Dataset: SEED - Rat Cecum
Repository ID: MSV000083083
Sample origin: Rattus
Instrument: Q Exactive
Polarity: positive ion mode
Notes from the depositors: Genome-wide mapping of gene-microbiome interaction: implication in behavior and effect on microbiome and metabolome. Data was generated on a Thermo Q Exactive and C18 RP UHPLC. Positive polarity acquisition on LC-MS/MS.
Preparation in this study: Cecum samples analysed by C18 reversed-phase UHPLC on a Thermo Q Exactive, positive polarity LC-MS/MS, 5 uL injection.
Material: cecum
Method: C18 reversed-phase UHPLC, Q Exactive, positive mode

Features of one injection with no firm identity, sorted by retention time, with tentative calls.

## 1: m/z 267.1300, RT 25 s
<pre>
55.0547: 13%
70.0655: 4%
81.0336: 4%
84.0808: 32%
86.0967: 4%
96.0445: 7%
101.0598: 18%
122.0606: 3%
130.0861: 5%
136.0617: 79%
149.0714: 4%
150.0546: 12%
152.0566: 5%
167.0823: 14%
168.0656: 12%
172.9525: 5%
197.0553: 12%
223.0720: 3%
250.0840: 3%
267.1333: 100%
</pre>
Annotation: Small ions: 136.0617 C5H6N5+, 130.0861 C6H12NO2+, 101.0598 C5H9O2+, 96.0445 C5H6NO+, 84.0808 C5H10N+, 70.0655 C4H8N+, 55.0547 C4H7+. Commonly read as 136.0617 (protonated adenine), 84.0808 (lysine or pipecolate immonium), though other structures fit.

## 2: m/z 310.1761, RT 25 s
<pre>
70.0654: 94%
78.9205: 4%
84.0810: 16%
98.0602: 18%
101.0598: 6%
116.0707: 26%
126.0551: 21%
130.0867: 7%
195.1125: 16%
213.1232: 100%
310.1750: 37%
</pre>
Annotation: [M+H]+ of C15H23N3O4; probably Pro-Pro-Pro, O=C(O)C1CCCN1C(=O)C1CCCN1C(=O)C1CCCN1 or a near isomer. Confidence 0.78.
Possible structures for C15H23N3O4 [M+H]+ (probability): Pro-Pro-Pro, O=C(O)C1CCCN1C(=O)C1CCCN1C(=O)C1CCCN1 78%; other 22%
Annotated peaks: 70.0654 = C4H8N+; 84.0810 = C5H10N+; 98.0602 = C5H8NO+; 101.0598 = C5H9O2+; 116.0707 = C5H10NO2+; 126.0551 = C6H8NO2+; 130.0867 = C6H12NO2+; 195.1125 = C10H15N2O2+; 213.1232 = C10H17N2O3+ (loss of C5H7NO); 310.1750 = C15H24N3O4+ precursor

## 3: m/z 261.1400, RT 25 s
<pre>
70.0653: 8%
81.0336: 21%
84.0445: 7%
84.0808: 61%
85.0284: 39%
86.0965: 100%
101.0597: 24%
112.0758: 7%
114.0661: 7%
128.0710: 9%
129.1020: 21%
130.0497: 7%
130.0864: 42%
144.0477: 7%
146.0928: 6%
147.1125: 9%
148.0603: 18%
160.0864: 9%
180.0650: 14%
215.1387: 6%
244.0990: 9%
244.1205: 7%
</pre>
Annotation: Small ions: 147.1125 C6H15N2O2+, 146.0928 C5H12N3O2+, 130.0864 C6H12NO2+, 128.0710 C6H10NO2+, 112.0758 C6H10NO+, 86.0965 C5H12N+, 84.0808 C5H10N+, 84.0445 C4H6NO+, 70.0653 C4H8N+. Commonly read as 86.0965 (leucine or isoleucine immonium), 84.0808 (lysine or pipecolate immonium), though other structures fit.

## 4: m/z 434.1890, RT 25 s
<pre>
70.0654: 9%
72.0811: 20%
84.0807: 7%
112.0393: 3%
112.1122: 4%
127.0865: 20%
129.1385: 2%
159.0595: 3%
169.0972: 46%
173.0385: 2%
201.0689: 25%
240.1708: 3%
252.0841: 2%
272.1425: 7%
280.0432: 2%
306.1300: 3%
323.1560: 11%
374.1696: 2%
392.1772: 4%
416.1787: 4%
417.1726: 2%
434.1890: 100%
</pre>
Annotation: Ion C17H32N5O4S2+, likely [M+H]+ of C17H31N5O4S2; structure open. Likely class: Carboxylic acids and derivatives. Confidence 0.85.
Annotated peaks: 70.0654 = C4H8N+; 72.0811 = C4H10N+; 84.0807 = C5H10N+; 112.0393 = C5H6NO2+; 112.1122 = C7H14N+; 127.0865 = C6H11N2O+; 129.1385 = C7H17N2+; 159.0595 = C6H11N2OS+; 169.0972 = C8H13N2O2+; 240.1708 = C12H22N3O2+; 272.1425 = C12H22N3O2S+; 306.1300 = C12H24N3O2S2+; 323.1560 = C12H27N4O2S2+; 392.1772 = C15H30N5O3S2+ (loss of C2H2O); 416.1787 = C17H30N5O3S2+ (loss of H2O); 434.1890 = C17H32N5O4S2+ precursor

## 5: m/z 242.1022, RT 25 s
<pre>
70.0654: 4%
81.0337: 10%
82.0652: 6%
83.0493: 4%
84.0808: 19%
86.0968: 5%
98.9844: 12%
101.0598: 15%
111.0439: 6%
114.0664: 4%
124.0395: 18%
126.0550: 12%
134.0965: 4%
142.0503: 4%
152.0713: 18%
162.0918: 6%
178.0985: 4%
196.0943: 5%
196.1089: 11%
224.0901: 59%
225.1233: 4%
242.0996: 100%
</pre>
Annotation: Small ions: 142.0503 C6H8NO3+, 134.0965 C9H12N+, 126.0550 C6H8NO2+, 124.0395 C6H6NO2+, 114.0664 C4H8N3O+, 111.0439 C6H7O2+, 101.0598 C5H9O2+, 86.0968 C5H12N+, 84.0808 C5H10N+, 83.0493 C5H7O+, 82.0652 C5H8N+, 81.0337 C5H5O+, 70.0654 C4H8N+. Commonly read as 84.0808 (lysine or pipecolate immonium), though other structures fit.

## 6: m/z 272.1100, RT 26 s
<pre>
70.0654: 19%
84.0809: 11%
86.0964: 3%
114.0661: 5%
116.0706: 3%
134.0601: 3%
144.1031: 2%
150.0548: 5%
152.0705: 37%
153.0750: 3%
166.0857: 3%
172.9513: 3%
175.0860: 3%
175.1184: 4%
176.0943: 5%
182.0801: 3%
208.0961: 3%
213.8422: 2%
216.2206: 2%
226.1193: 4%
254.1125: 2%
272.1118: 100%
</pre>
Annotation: Tentative composition C10H19NNaO6+. This ion alone may not settle the call. Confidence 0.65.
Annotated peaks: 70.0654 = C4H8N+; 84.0809 = C5H10N+; 86.0964 = C5H12N+; 116.0706 = C5H10NO2+; 134.0601 = C8H8NO+; 150.0548 = C8H8NO2+; 152.0705 = C8H10NO2+; 166.0857 = C9H12NO2+; 272.1118 = C10H19NNaO6+ precursor

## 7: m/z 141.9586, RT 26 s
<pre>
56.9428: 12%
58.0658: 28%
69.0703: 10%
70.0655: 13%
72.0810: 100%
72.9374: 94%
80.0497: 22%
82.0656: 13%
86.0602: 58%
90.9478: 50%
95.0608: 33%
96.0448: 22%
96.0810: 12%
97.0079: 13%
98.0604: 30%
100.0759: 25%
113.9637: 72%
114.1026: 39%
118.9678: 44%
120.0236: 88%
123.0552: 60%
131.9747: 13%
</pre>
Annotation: Reads as iron adduct ion (FeC3H4NO2+). A better scan would help confirm this. Confidence 0.94.

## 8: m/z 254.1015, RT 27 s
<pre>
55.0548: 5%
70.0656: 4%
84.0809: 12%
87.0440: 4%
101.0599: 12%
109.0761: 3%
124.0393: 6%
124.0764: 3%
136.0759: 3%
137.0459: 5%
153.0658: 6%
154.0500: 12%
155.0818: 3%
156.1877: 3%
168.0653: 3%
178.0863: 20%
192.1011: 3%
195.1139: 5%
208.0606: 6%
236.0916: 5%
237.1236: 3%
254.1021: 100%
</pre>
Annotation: Tentative composition C12H16NO5+. Confidence 0.54.
Annotated peaks: 55.0548 = C4H7+; 70.0656 = C4H8N+; 84.0809 = C5H10N+; 87.0440 = C4H7O2+; 101.0599 = C5H9O2+; 124.0393 = C6H6NO2+; 124.0764 = C7H10NO+; 136.0759 = C8H10NO+; 154.0500 = C7H8NO3+; 168.0653 = C8H10NO3+ (loss of C4H6O2); 178.0863 = C10H12NO2+ (loss of C2H4O3); 192.1011 = C11H14NO2+ (loss of CH2O3); 208.0606 = C10H10NO4+ (loss of C2H6O); 236.0916 = C12H14NO4+ (loss of H2O); 254.1021 = C12H16NO5+ precursor

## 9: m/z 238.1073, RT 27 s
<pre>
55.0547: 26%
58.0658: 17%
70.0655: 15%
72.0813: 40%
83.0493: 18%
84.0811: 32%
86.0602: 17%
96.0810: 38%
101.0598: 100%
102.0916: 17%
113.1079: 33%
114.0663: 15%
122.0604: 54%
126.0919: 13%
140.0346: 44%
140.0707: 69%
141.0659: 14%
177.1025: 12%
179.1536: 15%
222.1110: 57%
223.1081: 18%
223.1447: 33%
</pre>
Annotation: Ion C12H16NO4+, likely [M+H]+ of C12H15NO4; structure open. A better scan would help confirm this. Confidence 0.85.
Possible structures for C12H15NO4 [M+H]+ (probability): 4-(4-carboxybutylamino)benzoic acid, O=C(O)CCCCNc1ccc(C(=O)O)cc1 14%; other 86%
Annotated peaks: 55.0547 = C4H7+; 58.0658 = C3H8N+; 70.0655 = C4H8N+; 72.0813 = C4H10N+; 83.0493 = C5H7O+; 84.0811 = C5H10N+; 86.0602 = C4H8NO+; 96.0810 = C6H10N+; 101.0598 = C5H9O2+; 102.0916 = C5H12NO+; 122.0604 = C7H8NO+; 126.0919 = C7H12NO+; 140.0346 = C6H6NO3+ (loss of C6H10O); 140.0707 = C7H10NO2+ (loss of C5H6O2)

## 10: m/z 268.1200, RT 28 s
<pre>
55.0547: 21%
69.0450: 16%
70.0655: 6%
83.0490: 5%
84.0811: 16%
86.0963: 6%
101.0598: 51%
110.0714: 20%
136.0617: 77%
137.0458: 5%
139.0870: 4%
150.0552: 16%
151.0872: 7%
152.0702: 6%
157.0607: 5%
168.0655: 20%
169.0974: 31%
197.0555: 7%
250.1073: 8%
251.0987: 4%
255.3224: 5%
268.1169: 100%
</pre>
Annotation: Small ions: 139.0870 C7H11N2O+, 137.0458 C5H5N4O+, 136.0617 C5H6N5+, 110.0714 C5H8N3+, 101.0598 C5H9O2+, 86.0963 C5H12N+, 84.0811 C5H10N+, 83.0490 C5H7O+, 70.0655 C4H8N+, 69.0450 C3H5N2+, 55.0547 C4H7+. Commonly read as 136.0617 (protonated adenine), 110.0714 (histidine immonium), 84.0811 (lysine or pipecolate immonium), though other structures fit.

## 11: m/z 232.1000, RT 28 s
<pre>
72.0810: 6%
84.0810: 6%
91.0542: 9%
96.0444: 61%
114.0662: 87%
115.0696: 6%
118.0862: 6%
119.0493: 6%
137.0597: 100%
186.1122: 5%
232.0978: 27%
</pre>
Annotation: Small ions: 118.0862 C5H12NO2+, 96.0444 C5H6NO+, 84.0810 C5H10N+, 72.0810 C4H10N+.

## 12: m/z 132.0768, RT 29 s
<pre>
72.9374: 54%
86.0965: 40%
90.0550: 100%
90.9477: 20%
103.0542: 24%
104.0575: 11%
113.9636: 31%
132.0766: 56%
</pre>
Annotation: [M+H]+ of C4H9N3O2, probably Creatine, CN(CC(=O)O)C(=N)N.

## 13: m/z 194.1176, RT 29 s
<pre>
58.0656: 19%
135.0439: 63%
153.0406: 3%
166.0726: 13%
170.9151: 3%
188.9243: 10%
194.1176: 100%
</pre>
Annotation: Tentatively (4-carboxyphenyl)methyl-trimethylazanium, C[N+](C)(C)Cc1ccc(C(=O)O)cc1 (C11H16NO2, [M]+). Confidence 0.54.
Possible structures for C11H16NO2 [M]+ (probability): (4-carboxyphenyl)methyl-trimethylazanium, C[N+](C)(C)Cc1ccc(C(=O)O)cc1 54%; (3-carboxyphenyl)methyl-trimethylazanium, C[N+](C)(C)Cc1cccc(C(=O)O)c1 6%; other 40%
Annotated peaks: 58.0656 = C3H8N+; 135.0439 = C8H7O2+ (loss of C3H9N); 194.1176 = C11H16NO2+ precursor

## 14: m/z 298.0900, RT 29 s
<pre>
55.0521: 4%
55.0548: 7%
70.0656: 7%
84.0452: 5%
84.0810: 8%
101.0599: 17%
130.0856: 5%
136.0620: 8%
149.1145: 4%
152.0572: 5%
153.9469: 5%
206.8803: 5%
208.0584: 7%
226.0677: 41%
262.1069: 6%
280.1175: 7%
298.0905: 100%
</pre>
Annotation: Ion C11H17NNaO7+, likely [M+Na]+ of C11H17NO7; structure open. Confidence 0.79.
Possible structures for C11H17NO7 [M+Na]+ (probability): CC(O)=NC1C2OCC(O2)C(O)C1OC(C)C(=O)O 37%; CC(=O)NC1C2COC(O2)C(O)C1OC(C)C(=O)O 9%; C=CC(=O)N(C(C)=O)C1C(O)OC(CO)C(O)C1O 6%; other 48%
Annotated peaks: 55.0548 = C4H7+; 70.0656 = C4H8N+; 84.0452 = C4H6NO+; 84.0810 = C5H10N+; 101.0599 = C5H9O2+; 130.0856 = C6H12NO2+; 208.0584 = C8H11NNaO4+ (loss of C3H6O3); 226.0677 = C8H13NNaO5+ (loss of C3H4O2); 298.0905 = C11H17NNaO7+ precursor

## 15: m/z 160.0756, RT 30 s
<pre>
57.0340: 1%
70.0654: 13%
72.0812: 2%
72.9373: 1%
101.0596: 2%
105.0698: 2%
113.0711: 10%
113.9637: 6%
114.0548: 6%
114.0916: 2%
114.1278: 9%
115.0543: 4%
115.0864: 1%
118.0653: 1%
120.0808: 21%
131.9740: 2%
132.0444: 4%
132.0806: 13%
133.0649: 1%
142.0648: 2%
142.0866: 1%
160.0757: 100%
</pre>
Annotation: Ion formula C10H10NO+; adduct and structure open.

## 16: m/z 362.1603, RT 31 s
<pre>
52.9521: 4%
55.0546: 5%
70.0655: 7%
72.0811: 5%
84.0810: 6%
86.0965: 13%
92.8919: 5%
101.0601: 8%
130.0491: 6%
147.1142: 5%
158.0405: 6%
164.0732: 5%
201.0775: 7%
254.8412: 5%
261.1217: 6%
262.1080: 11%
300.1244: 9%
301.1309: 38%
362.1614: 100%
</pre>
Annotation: Small ions: 101.0601 C5H9O2+, 86.0965 C5H12N+, 84.0810 C5H10N+, 72.0811 C4H10N+, 70.0655 C4H8N+, 55.0546 C4H7+. Commonly read as 86.0965 (leucine or isoleucine immonium), 84.0810 (lysine or pipecolate immonium), 70.0655 (proline immonium), though other structures fit.

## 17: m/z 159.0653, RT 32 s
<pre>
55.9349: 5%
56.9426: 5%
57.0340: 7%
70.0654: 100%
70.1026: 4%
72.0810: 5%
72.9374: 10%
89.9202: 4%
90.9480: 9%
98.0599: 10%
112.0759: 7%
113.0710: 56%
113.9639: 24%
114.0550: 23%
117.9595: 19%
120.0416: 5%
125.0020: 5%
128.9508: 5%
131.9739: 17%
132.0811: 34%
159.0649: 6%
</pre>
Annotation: Small ions: 114.0550 C5H8NO2+, 113.0710 C5H9N2O+, 98.0599 C5H8NO+, 57.0340 C3H5O+.

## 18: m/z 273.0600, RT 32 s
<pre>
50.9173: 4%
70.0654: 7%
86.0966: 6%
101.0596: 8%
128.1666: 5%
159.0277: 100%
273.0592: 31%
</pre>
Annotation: Ion C10H10N4NaO4+, likely [M+Na]+ of C10H10N4O4; structure open. Confidence 0.80.
Possible structures for C10H10N4O4 [M+Na]+ (probability): O=c1[nH]cnc2c1ncn2C1OC(CO)C2OC21 9%; O=c1[nH]cnc2c1ncn2C1OC(CO)=CC1O 3%; other 88%
Annotated peaks: 70.0654 = C4H8N+; 159.0277 = C5H4N4NaO+; 273.0592 = C10H10N4NaO4+ precursor

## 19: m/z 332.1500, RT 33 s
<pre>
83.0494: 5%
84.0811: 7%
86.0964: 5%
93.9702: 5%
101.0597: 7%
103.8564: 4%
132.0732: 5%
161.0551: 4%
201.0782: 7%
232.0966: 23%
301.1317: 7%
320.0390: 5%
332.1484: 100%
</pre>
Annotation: Tentative composition C18H22NO5+. A better scan would help confirm this. Confidence 0.73.
Possible structures for C18H21NO5 [M+H]+ (probability): Undulatine, COc1c2c(cc3c1OCO3)C13CCN(C2)C1CC(OC)C1OC13 21%; other 79%
Annotated peaks: 83.0494 = C5H7O+; 84.0811 = C5H10N+; 86.0964 = C5H12N+; 101.0597 = C5H9O2+; 201.0782 = C12H11NO2+•; 232.0966 = C13H14NO3+; 301.1317 = C17H19NO4+•; 332.1484 = C18H22NO5+ precursor

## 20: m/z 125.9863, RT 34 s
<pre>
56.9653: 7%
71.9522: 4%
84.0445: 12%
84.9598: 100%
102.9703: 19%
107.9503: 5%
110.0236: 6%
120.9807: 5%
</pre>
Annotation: Reads as calcium adduct ion (CaC3H4NO2+). Confidence 0.65.

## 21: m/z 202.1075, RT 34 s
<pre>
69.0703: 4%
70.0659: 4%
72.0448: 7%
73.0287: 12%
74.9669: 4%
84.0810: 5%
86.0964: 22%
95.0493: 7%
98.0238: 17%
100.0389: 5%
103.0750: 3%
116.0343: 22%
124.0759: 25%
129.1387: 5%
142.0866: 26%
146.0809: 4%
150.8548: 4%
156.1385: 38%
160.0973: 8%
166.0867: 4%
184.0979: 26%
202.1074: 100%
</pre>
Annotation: [M+H-H2O]+ of C9H17NO5, probably pantothenic acid, CC(C)(CO)C(O)C(=O)NCCC(=O)O. Confidence 0.82.
Possible structures for C9H17NO5 [M+H-H2O]+ (probability): pantothenic acid, CC(C)(CO)C(O)C(=O)NCCC(=O)O 82%; other 18%
Annotated peaks: 69.0703 = C5H9+; 70.0659 = C4H8N+; 72.0448 = C3H6NO+; 73.0287 = C3H5O2+; 84.0810 = C5H10N+; 86.0964 = C5H12N+; 95.0493 = C6H7O+; 98.0238 = C4H4NO2+; 100.0389 = C4H6NO2+; 103.0750 = C5H11O2+ from *C(O)C(C)(C)CO; 116.0343 = C4H6NO3+ from *C(=O)NCCC(=O)O; 124.0759 = C7H10NO+ (loss of C2H6O3); 142.0866 = C7H12NO2+ (loss of C2H4O2); 146.0809 = C6H12NO3+ from *NC(=O)C(O)C(C)(C)CO; 160.0973 = C7H14NO3+ (loss of C2H2O); 166.0867 = C9H12NO2+ (loss of 2 H2O); 202.1074 = C9H16NO4+ precursor

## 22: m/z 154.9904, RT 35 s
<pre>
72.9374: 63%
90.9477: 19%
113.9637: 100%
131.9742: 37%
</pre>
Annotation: Likely inorganic or metal-containing ion. Confidence 0.80.
